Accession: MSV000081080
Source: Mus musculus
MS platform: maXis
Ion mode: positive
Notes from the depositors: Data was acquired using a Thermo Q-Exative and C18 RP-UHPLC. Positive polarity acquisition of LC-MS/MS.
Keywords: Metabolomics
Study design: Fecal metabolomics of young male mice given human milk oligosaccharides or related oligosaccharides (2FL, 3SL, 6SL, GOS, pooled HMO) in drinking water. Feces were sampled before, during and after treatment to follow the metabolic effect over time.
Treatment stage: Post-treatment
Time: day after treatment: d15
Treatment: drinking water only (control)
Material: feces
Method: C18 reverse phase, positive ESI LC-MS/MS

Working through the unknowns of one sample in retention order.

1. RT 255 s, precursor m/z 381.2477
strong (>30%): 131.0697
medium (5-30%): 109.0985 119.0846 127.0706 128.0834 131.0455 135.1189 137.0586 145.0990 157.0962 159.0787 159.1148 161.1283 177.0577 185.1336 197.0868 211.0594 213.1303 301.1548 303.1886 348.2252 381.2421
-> Best ion formula, uncertain: C18H37O8+. This ion alone may not settle the call. Some main peaks are unassigned, so the spectrum may be mixed.

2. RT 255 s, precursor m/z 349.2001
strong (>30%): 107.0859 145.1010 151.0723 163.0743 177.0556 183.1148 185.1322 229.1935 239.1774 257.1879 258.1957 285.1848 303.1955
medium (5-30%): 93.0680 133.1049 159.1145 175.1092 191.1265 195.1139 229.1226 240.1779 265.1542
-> Neutral losses: CH2O2 to 303.1955, CH2O2 + H2O to 285.1848. Main product ions: 285.1848 C19H25O2+, 145.1010 C11H13+. Likely formula C20H28O5 ([M+H]+, ion C20H29O5+).

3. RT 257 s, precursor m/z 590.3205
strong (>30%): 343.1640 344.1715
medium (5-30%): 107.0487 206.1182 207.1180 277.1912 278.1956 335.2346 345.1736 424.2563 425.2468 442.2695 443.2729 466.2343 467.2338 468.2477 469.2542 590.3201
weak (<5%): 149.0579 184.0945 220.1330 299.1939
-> Likely formula C34H43N3O6 ([M+H]+, ion C34H44N3O6+). This scan alone may not settle the call. Confidence 0.85.
Possible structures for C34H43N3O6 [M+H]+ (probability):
O=C(CCc1ccc(O)cc1)NCCCCN(CCCNC(=O)CCc1ccc(O)cc1)C(=O)CCc1ccc(O)cc1 (in silico): 16%
none of these: 84%

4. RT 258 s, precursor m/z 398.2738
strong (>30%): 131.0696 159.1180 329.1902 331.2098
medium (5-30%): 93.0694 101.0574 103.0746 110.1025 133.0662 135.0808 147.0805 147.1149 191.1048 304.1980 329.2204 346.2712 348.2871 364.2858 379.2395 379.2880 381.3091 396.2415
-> Best ion formula, uncertain: C18H40NO8+. This ion alone may not settle the call.

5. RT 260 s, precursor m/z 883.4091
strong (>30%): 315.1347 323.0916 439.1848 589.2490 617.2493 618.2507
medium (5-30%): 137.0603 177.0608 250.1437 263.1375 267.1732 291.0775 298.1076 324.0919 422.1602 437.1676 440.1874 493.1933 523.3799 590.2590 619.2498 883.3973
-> Tentatively Velpatasvir, COCC1CC(c2ncc(-c3ccc4c(c3)COc3cc5c(ccc6nc(C7CCC(C)N7C(=O)C(NC(=O)OC)C(C)C)[nH]c65)cc3-4)[nH]2)N(C(=O)C(NC(=O)OC)c2ccccc2)C1 (C49H54N8O8, [M+H]+). This ion alone may not settle the call. Confidence 0.65.

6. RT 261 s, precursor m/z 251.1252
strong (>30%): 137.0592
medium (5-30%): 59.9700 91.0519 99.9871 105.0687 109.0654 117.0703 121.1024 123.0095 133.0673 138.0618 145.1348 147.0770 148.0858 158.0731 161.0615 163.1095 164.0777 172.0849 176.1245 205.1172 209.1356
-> Peaks explained: 147.0770 C8H12NaO+, 137.0592 C8H9O2+, 109.0654 C7H9O+. Best ion formula, uncertain: C12H20NaO4+. Confidence 0.84.

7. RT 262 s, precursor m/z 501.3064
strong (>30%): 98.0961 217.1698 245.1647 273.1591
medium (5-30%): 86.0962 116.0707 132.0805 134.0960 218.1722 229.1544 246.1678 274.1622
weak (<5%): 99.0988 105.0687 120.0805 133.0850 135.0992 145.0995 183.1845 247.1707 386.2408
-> Fragments with one fitting formula: 134.0960 C9H12N+, 132.0805 C9H10N+, 116.0707 C5H10NO2+, 98.0961 C6H12N+, 86.0962 C5H12N+. No formula scored well. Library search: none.

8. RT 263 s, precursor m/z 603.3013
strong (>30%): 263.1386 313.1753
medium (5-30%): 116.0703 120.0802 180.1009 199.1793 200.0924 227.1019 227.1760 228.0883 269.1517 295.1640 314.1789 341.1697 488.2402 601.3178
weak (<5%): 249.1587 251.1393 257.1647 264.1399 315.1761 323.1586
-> Fragment formulas: 313.1753 C15H25N2O5+, 263.1386 C14H19N2O3+, 227.1019 C10H15N2O4+, 200.0924 C9H14NO4+. Best ion formula, uncertain: C30H43N4O9+. Confidence 0.53.

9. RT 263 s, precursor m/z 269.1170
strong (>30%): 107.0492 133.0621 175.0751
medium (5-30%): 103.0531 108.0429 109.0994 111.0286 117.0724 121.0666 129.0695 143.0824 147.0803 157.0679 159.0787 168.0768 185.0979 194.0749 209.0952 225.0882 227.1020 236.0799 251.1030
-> Neutral losses: C2H4O2 to 209.0952. Fragments: 209.0952 C15H13O+, 175.0751 C11H11O2+, 147.0803 C10H11O+, 107.0492 C7H7O+. Ion formula C17H17O3+; adduct and structure open.

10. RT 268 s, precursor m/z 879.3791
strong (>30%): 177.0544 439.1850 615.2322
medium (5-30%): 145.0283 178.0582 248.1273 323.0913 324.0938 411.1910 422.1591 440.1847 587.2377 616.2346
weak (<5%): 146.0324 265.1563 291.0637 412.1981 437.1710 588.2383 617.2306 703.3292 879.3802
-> Fragment formulas: 422.1591 C24H24NO6+, 411.1910 C23H27N2O5+, 265.1563 C14H21N2O3+, 248.1273 C14H18NO3+, 177.0544 C10H9O3+, 145.0283 C9H5O2+. Likely formula C48H54N4O12 ([M+H]+, ion C48H55N4O12+). Confidence 0.73.

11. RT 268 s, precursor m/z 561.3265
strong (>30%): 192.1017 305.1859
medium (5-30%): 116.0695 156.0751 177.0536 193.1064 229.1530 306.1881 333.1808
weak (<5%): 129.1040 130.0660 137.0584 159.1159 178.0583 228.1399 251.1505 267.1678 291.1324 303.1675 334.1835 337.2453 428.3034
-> Likely formula C29H44N4O7 ([M+H]+, ion C29H45N4O7+). This scan alone may not settle the call. Confidence 0.87.

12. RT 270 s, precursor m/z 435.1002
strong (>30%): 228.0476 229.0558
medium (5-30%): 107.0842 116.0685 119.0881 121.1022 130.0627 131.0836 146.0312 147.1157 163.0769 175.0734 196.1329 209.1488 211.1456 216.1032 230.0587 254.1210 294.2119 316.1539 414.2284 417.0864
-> Fragments with one fitting formula: 121.1022 C9H13+. No formula scored well. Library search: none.

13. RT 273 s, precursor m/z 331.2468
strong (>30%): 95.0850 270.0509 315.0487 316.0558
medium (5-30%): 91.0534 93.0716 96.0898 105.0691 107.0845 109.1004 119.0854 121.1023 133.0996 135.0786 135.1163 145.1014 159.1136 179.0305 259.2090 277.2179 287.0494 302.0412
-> Best ion formula, uncertain: C18H35O5+. This scan alone may not settle the call. Some main peaks are unassigned, so the spectrum may be mixed.

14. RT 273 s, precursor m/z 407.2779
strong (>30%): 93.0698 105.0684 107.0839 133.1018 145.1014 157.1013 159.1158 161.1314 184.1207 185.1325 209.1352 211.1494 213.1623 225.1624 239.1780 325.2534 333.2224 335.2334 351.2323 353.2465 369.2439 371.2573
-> Neutral losses: 2 H2O to 371.2573, 3 H2O to 353.2465. Main product ions: 211.1494 C16H19+, 185.1325 C14H17+, 159.1158 C12H15+, 157.1013 C12H13+, 133.1018 C10H13+, 93.0698 C7H9+. Ion formula C24H39O5+; adduct and structure open.

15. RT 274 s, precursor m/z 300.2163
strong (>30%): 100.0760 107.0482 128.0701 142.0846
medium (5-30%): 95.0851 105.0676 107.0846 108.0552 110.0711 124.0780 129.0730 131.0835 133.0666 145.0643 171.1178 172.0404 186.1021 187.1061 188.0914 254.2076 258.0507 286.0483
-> Main product ions: 145.0643 C10H9O+, 128.0701 C6H10NO2+, 107.0846 C8H11+, 107.0482 C7H7O+, 100.0760 C5H10NO+, 95.0851 C7H11+. Likely formula C16H29NO4 ([M+H]+, ion C16H30NO4+). Confidence 0.80.

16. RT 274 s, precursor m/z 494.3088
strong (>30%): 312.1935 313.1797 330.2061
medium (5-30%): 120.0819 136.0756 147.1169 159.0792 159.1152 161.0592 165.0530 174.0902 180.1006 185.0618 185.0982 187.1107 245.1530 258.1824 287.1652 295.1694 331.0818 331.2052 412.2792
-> Best ion formula, uncertain: C27H44NO7+. This scan alone may not settle the call. Confidence 0.66.

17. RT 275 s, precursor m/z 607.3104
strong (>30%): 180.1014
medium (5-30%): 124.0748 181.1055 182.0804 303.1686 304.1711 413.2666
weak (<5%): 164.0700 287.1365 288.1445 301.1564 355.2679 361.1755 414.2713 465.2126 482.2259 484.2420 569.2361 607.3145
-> Assigned ions: 303.1686 C17H23N2O3+, 180.1014 C10H14NO2+. Likely formula C33H42N4O7 ([M+H]+, ion C33H43N4O7+). Confidence 0.74.

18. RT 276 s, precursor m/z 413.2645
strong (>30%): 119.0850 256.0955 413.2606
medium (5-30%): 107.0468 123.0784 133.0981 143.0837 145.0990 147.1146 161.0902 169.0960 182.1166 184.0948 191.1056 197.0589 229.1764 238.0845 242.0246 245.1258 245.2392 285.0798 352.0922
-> Fragments with one fitting formula: 119.0850 C9H11+. No formula scored well. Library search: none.

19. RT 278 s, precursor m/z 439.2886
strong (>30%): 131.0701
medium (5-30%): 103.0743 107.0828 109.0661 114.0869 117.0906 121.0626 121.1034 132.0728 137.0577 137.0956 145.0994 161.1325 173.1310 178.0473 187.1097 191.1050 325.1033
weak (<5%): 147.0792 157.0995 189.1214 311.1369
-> Likely formula C21H42O9 ([M+H]+, ion C21H43O9+). This ion alone may not settle the call. Confidence 0.73.

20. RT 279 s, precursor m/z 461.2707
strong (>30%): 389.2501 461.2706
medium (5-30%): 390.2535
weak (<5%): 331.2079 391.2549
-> Likely formula C21H42O9 ([M+Na]+, ion C21H42NaO9+). Confidence 0.78.
Possible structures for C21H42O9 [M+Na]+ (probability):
CC(O)COC(C)COC(C)COC(C)COC(C)COC(C)COCCC(=O)O: 24%
CC(O)COC(C)COC(C)COC(C)COC(C)COC(C)COC(C)C(=O)O (in silico): 11%
none of these: 65%

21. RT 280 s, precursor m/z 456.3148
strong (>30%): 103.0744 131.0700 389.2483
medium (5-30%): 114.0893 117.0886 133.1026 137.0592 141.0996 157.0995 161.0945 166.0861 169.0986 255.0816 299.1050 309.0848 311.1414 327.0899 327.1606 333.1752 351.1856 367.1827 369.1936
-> Best ion formula, uncertain: C21H46NO9+. This ion alone may not settle the call. Some main peaks are unassigned, so the spectrum may be mixed.

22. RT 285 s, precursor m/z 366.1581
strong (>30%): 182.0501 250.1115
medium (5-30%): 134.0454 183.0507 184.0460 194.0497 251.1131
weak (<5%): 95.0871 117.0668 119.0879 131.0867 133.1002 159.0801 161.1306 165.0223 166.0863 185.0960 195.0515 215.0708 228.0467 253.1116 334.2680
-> Main product ions: 250.1115 C11H16N5S+, 194.0497 C7H8N5S+, 184.0460 C5H6N5O3+, 182.0501 C6H8N5S+, 165.0223 C6H5N4S+, 134.0454 C5H4N5+. Likely formula C16H23N5O3S ([M+H]+, ion C16H24N5O3S+). Likely class: Purine nucleosides. Confidence 0.82.
Possible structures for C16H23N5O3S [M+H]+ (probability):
CSc1nc(NCC=C(C)C)c2ncn(C3OC(CO)CC3O)c2n1 (in silico): 7%
C=CC1(CCO)C(C)C(n2cnc3c(N)nc(SC)nc32)C(O)C1O: 3%
CSc1nc(NCC=C(C)C)c2ncn(C3OC(C)C(O)C3O)c2n1 (in silico): 3%
none of these: 87%
